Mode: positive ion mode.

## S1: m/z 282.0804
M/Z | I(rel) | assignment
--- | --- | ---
239.089 | 9 | 
238.086 | 73 | C15H12NO2+ (CO2 lost)
211.095 | 8 | 
211.060 | 5 | 
210.092 | 48 | C14H12NO+ (C2O3 lost)
210.055 | 55 | C13H8NO2+ (C3H4O2 lost)
195.066 | 4 | 
194.061 | 8 | C13H8NO+ (C3H4O3 lost)
183.063 | 15 | 
182.060 | 100 | C12H8NO+ (C4H4O3 lost)
167.073 | 3 | 
154.065 | 3 | 
Annotation: Tentative composition C16H12NO4+. Confidence 0.66. Elutes at 140 s.

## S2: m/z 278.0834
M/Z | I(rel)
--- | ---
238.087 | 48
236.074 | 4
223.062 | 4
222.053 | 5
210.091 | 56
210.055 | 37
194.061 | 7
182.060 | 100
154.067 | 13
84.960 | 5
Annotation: Likely metal adduct ion. Confidence 0.77. Elutes at 143 s.

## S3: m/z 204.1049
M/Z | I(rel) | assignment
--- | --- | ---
204.104 | 15 | 
177.111 | 11 | 
176.107 | 100 | C11H14NO+ (CO lost)
175.099 | 7 | 
174.091 | 12 | C11H12NO+ (CH2O lost)
148.075 | 36 | C9H10NO+ (C3H4O lost)
146.059 | 12 | C9H8NO+ (C3H6O lost)
133.055 | 8 | 
132.079 | 7 | C9H10N+ (C3H4O2 lost)
130.064 | 6 | C9H8N+ (C3H6O2 lost)
121.065 | 6 | C8H9O+ (C4H5NO lost)
120.081 | 12 | C8H10N+ (C4H4O2 lost)
118.066 | 8 | C8H8N+ (C4H6O2 lost)
91.054 | 8 | C7H7+ (C5H7NO2 lost)
Annotation: Tentative composition C12H14NO2+. Confidence 0.50. Elutes at 152 s.
Structure candidates for C12H13NO2 [M+H]+, most likely first: 1-ethyl-5-hydroxy-2-methylindole-3-carbaldehyde, CCn1c(C)c(C=O)c2cc(O)ccc21 (0.30); not listed (0.70)

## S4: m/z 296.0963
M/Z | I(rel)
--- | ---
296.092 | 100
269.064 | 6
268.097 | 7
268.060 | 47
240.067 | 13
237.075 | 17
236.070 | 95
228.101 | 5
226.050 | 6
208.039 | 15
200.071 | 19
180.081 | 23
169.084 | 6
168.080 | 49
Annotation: Likely calcium adduct ion: CaC9H22NO7+. Confidence 0.71. Elutes at 175 s.

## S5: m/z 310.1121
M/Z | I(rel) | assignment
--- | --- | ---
282.076 | 14 | C16H12NO4+ (C2H4 lost)
239.090 | 19 | 
238.087 | 100 | C15H12NO2+ (C3H4O2 lost)
211.094 | 4 | 
211.056 | 5 | 
210.091 | 18 | C14H12NO+ (C4H4O3 lost)
210.055 | 34 | C13H8NO2+ (C5H8O2 lost)
182.061 | 20 | C12H8NO+ (C6H8O3 lost)
Annotation: Tentative composition C18H16NO4+. Confidence 0.58. Elutes at 195 s.

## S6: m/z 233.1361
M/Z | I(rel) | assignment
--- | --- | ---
233.134 | 15 | C18H17+ precursor
218.108 | 50 | 
217.101 | 47 | C17H13+ (CH4 lost)
215.084 | 18 | 
205.101 | 29 | C16H13+ (C2H4 lost)
204.092 | 48 | 
203.086 | 100 | C16H11+ (C2H6 lost)
202.079 | 37 | 
191.085 | 56 | C15H11+ (C3H6 lost)
178.077 | 35 | 
117.070 | 27 | C9H9+ (C9H8 lost)
115.055 | 19 | C9H7+ (C9H10 lost)
105.069 | 21 | C8H9+ (C10H8 lost)
91.054 | 52 | C7H7+ (C11H10 lost)
Annotation: Tentative composition C18H17+. Confidence 0.85. Elutes at 295 s.

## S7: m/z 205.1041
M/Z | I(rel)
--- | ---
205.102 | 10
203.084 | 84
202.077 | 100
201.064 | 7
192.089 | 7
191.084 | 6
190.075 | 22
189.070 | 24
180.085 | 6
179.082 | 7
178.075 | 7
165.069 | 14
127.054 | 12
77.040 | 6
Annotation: Tentative composition C16H13+. Elutes at 296 s.

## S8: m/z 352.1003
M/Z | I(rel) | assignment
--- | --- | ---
342.117 | 9 | 
334.095 | 32 | 
328.092 | 12 | 
316.087 | 29 | 
314.078 | 9 | C15H17KNO4+ (C3H2 lost)
305.083 | 13 | 
298.073 | 26 | 
280.063 | 12 | 
276.090 | 14 | 
269.100 | 25 | 
268.097 | 100 | C16H14NO3+ (*C(=O)c1cc2cc3c4c(c2oc1=O)CCCN4CCC3)
258.079 | 14 | 
213.110 | 8 | 
212.106 | 22 | C14H14NO+ (C4H5KO3 lost)
Annotation: [M+K]+ of C18H19NO4, probably Coumarin 314, CCOC(=O)c1cc2cc3c4c(c2oc1=O)CCCN4CCC3. Class: Coumarins and derivatives. Confidence 0.83. Elutes at 358 s.
Structure candidates for C18H19NO4 [M+K]+, most likely first: Coumarin 314, CCOC(=O)c1cc2cc3c4c(c2oc1=O)CCCN4CCC3 (0.83); not listed (0.17)

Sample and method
Organism: Homo sapiens
Instrument: maXis
Preparation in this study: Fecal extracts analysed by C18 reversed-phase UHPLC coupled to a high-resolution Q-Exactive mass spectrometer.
Material: standard mix
Run type: standard
Project: IBD Severity Part 2 Human Samples
